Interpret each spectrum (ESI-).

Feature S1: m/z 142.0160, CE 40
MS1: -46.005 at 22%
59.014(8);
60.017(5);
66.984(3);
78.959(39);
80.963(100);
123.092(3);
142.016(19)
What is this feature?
Likely inorganic or metal-containing ion. Estimated probability 0.65. Observed at 352 s.

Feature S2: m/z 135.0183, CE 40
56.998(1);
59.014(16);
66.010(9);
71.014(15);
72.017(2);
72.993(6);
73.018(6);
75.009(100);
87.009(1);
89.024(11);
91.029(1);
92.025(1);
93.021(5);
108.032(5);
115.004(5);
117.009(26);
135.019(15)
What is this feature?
Fragments with one fitting formula: 89.024 C3H5O3-, 75.009 C2H3O3-, 72.993 C2HO3-, 71.014 C3H3O2-, 59.014 C2H3O2-. The spectrum may be mixed. Observed at 344 s.

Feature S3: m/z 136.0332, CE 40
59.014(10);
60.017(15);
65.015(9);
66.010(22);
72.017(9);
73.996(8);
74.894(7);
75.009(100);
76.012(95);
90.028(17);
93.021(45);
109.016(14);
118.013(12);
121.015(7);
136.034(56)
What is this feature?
Losses from the precursor: C2H4O2 to 76.012. Fragments with one fitting formula: 59.014 C2H3O2-. The spectrum may be mixed. Observed at 354 s.

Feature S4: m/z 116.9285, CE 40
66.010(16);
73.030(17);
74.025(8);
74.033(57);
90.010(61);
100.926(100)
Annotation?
Unknown. Observed at 332 s.

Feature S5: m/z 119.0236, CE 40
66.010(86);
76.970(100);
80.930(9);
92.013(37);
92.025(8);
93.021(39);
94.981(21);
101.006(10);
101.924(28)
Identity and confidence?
Losses from the precursor: HCN to 92.013. The spectrum may be mixed. Observed at 339 s.

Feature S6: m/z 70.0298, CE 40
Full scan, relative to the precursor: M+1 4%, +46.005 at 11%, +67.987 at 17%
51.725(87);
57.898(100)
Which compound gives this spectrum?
Tentative composition C3H4NO-. Another ion of the same compound would help confirm this. Some main peaks are unassigned, so the spectrum may be mixed. Observed at 329 s.

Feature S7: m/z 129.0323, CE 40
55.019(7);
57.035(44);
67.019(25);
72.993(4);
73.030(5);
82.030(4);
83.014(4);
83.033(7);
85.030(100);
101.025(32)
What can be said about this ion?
Fragments with one fitting formula: 101.025 C4H5O3-, 85.030 C4H5O2-, 67.019 C4H3O-, 57.035 C3H5O-, 55.019 C3H3O-. The spectrum may be mixed. Observed at 320 s.

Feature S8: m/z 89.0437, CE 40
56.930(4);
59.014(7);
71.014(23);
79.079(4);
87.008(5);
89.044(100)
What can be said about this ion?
Unknown. The spectrum may be mixed. Observed at 322 s.

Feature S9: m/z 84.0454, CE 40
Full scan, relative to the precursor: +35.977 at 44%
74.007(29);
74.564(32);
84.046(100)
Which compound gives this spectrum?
The ion is C4H6NO-. Possibly formed in the source. Observed at 320 s.

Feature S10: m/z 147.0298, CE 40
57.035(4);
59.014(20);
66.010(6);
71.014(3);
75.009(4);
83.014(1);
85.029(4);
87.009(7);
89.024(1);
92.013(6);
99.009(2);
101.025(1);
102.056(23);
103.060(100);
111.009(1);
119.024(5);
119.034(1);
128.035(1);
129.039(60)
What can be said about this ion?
The ion is C5H7O5-. Some main peaks are unassigned, so the spectrum may be mixed. The spectrum may be mixed. Observed at 321 s.

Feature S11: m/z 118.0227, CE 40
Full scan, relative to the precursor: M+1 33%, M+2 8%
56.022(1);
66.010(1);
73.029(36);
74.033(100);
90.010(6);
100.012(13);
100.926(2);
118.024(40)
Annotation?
The ion is C4H5O4-. The selected precursor is its M+1 isotope peak. Observed at 333 s.

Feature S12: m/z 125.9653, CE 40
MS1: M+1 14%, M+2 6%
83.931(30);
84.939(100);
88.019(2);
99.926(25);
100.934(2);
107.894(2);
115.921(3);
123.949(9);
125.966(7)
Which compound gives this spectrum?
Likely inorganic or metal-containing ion. Estimated probability 0.80. Observed at 322 s.

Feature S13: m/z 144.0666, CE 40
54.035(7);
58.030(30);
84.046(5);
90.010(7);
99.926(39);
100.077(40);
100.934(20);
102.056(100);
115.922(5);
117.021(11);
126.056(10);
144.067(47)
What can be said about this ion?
[M-H]- of C6H11NO3, probably 4-acetamidobutanoate, CC(=O)NCCCC(=O)O. Likely class: Carboxylic acids and derivatives. Estimated probability 0.85. The spectrum may be mixed. Observed at 328 s.
Candidates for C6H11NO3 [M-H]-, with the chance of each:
- 4-acetamidobutanoate, CC(=O)NCCCC(=O)O (0.85)
- something else (0.15)
Peaks:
- 54.035: C3H4N- loss of C3H6O3
- 58.030: C2H4NO- loss of C4H6O2
- 84.046: C4H6NO- (*CCNC(C)=O)
- 100.077: C5H10NO- loss of CO2
- 102.056: C4H8NO2- loss of C2H2O
- 126.056: C6H8NO2- loss of H2O
- 144.067: precursor

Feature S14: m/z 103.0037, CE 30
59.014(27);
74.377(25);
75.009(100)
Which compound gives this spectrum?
Ion C3H3O4-, likely [M-H]- of C3H4O4; structure open. Estimated probability 0.98. Observed at 335 s.
Candidates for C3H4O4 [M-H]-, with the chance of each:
- Hydroxypyruvate, O=C(O)C(=O)CO (0.08)
- 2-hydroperoxyprop-2-enoic acid, C=C(OO)C(=O)O (0.04)
- 2-methoxy-2-oxoacetic acid, COC(=O)C(=O)O (0.04)
- 2-oxopropaneperoxoic acid, CC(=O)C(=O)OO (0.04)
- something else (0.80)
Peaks:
- 59.014: C2H3O2- loss of CO2
- 75.009: C2H3O3- loss of CO

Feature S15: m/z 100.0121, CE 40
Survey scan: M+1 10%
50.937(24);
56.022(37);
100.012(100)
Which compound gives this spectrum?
The ion is C4H3O3-. The selected precursor is its M+1 isotope peak. Observed at 335 s.

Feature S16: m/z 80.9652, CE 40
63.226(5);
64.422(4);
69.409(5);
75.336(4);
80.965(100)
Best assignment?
Tentative composition HO3S-. Possibly formed in the source. Observed at 336 s.

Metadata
MS platform: Thermo Orbitrap Exploris 120
Preparation in this study: Colon (25 mg) homogenised in cold 80% methanol, dried, reconstituted; HILIC ( Premier ZHILIC) on Orbitrap Exploris 120, negative ESI, m/z 70-1050, pooled QC runs.
Run details: run type: pooled QC; chromatography: HILIC; Premier ZHILIC column (2.1 × 100 mm, 1.7 μm); material: Colon
Data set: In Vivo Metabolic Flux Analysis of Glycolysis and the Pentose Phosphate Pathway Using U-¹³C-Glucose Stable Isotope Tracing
